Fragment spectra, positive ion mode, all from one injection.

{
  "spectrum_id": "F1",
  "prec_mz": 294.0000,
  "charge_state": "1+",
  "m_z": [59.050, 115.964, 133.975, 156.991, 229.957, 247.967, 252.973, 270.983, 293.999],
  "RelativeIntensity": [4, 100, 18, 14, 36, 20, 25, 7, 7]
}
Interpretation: Reads as inorganic or metal-containing ion. (p = 0.80). Eluted at 612 s.

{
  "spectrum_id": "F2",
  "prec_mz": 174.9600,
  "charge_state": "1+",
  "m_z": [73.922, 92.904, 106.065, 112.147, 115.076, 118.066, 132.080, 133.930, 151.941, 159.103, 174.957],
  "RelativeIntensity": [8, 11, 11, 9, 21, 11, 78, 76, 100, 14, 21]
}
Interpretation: Reads as inorganic or metal-containing ion. (p = 0.80). Eluted at 612 s.

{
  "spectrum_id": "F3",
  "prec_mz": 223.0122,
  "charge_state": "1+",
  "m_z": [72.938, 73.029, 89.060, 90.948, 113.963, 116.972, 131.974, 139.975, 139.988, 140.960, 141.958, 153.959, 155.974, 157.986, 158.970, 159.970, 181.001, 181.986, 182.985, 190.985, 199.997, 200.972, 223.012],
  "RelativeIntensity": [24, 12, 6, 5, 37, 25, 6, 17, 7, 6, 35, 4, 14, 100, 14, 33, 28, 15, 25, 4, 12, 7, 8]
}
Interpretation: Reads as inorganic or metal-containing ion. (p = 0.80). Eluted at 613 s.

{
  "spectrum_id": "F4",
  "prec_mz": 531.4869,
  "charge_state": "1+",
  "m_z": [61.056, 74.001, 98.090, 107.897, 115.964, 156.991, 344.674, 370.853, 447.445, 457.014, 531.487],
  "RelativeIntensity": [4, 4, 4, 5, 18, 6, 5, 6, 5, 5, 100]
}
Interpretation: Ion formula C32H64N2NaO2+; adduct and structure open. Another ion of the same compound would help confirm this. Eluted at 615 s.

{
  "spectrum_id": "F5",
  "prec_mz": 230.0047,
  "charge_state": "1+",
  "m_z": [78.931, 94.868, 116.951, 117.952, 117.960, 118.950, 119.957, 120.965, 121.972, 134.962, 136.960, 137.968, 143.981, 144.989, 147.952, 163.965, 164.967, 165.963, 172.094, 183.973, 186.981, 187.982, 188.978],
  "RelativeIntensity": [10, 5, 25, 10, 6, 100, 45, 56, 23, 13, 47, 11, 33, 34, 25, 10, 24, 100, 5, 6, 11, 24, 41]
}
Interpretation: Reads as inorganic or metal-containing ion. (p = 0.80). Eluted at 615 s.

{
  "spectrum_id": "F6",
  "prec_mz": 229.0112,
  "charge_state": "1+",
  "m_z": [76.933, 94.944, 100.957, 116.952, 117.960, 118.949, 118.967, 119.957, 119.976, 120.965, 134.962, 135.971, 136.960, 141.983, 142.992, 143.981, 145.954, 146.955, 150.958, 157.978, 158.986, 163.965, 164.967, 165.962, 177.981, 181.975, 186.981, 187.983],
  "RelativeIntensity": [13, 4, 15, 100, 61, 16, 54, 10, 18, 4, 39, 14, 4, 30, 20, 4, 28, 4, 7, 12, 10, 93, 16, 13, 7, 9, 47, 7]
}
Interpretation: Reads as inorganic or metal-containing ion. (p = 0.80). Eluted at 616 s.

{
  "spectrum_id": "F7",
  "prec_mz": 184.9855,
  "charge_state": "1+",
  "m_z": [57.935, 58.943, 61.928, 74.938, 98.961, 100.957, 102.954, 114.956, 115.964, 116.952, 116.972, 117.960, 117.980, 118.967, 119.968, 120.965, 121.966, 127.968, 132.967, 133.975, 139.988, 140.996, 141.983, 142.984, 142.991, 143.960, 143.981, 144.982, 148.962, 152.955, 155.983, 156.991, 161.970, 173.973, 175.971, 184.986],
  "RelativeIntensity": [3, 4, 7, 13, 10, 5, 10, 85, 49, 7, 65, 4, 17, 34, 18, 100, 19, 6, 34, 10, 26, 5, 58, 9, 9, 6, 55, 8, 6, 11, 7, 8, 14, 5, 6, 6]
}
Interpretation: Reads as inorganic or metal-containing ion. (p = 0.80). Eluted at 617 s.

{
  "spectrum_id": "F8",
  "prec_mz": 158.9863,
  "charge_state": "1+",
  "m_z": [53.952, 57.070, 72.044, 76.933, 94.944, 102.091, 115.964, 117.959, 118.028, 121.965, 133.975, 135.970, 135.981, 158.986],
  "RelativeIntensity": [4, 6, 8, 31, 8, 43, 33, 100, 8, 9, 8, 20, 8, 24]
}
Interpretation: Reads as inorganic or metal-containing ion. (p = 0.80). Eluted at 618 s.

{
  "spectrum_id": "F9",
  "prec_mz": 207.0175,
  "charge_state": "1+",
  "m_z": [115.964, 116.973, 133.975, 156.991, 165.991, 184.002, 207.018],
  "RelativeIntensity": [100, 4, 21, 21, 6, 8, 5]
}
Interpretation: Reads as inorganic or metal-containing ion. (p = 0.80). Eluted at 620 s.

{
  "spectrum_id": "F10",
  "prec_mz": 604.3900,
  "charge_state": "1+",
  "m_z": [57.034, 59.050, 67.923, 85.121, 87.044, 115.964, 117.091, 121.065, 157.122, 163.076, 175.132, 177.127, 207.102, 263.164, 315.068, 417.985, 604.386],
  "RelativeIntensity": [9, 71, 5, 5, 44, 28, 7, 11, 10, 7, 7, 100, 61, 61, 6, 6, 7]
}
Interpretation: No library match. Formula: undetermined. Small ions: 157.122 C9H17O2+, 121.065 C8H9O+, 117.091 C6H13O2+, 87.044 C4H7O2+, 59.050 C3H7O+, 57.034 C3H5O+. Eluted at 620 s.

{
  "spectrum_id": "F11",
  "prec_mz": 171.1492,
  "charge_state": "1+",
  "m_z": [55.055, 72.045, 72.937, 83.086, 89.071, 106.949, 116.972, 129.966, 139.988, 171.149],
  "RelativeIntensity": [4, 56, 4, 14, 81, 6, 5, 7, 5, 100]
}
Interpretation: Tentatively 3-Cyclohexyl-1,1-dimethylurea, CN(C)C(=O)NC1CCCCC1 (C9H18N2O, [M+H]+). (p = 0.57). Eluted at 622 s.
Structure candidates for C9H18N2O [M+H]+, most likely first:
3-Cyclohexyl-1,1-dimethylurea, CN(C)C(=O)NC1CCCCC1: 57%
not listed: 43%
Peak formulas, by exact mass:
55.055 C4H7+
72.045 C3H6NO+ (loss of C6H13N)
83.086 C6H11+ (loss of C3H8N2O)
89.071 C3H9N2O+ (loss of C6H10)
171.149 C9H19N2O+ precursor

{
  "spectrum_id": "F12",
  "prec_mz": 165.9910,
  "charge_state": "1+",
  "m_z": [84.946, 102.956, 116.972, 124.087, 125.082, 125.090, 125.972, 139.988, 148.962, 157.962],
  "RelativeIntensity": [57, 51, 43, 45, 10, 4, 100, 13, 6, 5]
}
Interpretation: Reads as inorganic or metal-containing ion. (p = 0.80). Eluted at 623 s.

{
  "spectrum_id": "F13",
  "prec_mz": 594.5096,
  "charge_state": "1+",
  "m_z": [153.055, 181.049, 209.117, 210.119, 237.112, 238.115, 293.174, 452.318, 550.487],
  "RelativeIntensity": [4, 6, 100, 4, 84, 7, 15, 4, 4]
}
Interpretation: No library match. Candidate ion formulas, none certain: C36H68NO5+ (score 0.59, explains 69%). If C36H68NO5+: main product ions: 293.174 C17H25O4+, 237.112 C13H17O4+, 209.117 C12H17O3+, 181.049 C9H9O4+. Eluted at 624 s.

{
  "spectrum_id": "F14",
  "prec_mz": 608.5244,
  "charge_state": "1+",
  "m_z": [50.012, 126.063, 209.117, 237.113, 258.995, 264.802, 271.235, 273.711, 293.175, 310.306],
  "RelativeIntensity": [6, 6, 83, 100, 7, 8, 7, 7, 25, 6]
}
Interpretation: Ion formula probably C37H70NO5+. (p = 0.59). Eluted at 624 s.
Peak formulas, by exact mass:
209.117 C12H17O3+
237.113 C13H17O4+
293.175 C17H25O4+

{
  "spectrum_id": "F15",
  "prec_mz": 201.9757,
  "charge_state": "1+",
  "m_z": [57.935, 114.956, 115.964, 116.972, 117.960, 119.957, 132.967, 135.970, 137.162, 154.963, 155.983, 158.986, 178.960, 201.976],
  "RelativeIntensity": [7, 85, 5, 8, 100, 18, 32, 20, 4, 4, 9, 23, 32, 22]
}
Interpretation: Reads as inorganic or metal-containing ion. (p = 0.80). Eluted at 625 s.

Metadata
Sample origin: Mus musculus
Mass spectrometer: Q Exactive
Strain: C57BL/6N
Health: healthy
Material: serum
Method: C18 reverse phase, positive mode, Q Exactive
Extract: methanol-water (4:1)
Treatment: control (no sleep deprivation)
Title: ONR Primary - plasma
